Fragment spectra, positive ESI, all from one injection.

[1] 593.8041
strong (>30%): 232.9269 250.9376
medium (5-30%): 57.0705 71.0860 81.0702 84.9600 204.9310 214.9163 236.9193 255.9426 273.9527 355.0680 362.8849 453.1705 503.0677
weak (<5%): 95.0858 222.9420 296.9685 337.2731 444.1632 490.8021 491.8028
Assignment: Likely inorganic or metal-containing ion. Eluted at 21.6 min.

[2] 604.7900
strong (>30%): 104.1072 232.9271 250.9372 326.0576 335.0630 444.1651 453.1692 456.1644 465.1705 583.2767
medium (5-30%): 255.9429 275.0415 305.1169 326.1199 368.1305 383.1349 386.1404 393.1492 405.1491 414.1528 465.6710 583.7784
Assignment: Likely inorganic or metal-containing ion. This scan alone may not settle the call. Eluted at 21.6 min.

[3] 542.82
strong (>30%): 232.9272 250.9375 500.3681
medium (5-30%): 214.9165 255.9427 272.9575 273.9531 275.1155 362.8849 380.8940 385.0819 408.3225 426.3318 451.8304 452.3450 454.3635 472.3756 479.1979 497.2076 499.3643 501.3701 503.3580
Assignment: Likely inorganic or metal-containing ion. This scan alone may not settle the call. Eluted at 21.6 min.

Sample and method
Source: Nostoc punctiforme
Mass spectrometer: Q Exactive
Preparation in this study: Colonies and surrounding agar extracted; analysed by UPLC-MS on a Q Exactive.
Genotype: pks2 knockout
Extract: agar surrounding colonies
Strain: ATCC 29133 (PCC 73102)
Title: Nostoc punctiforme ATCC 29133
Accession: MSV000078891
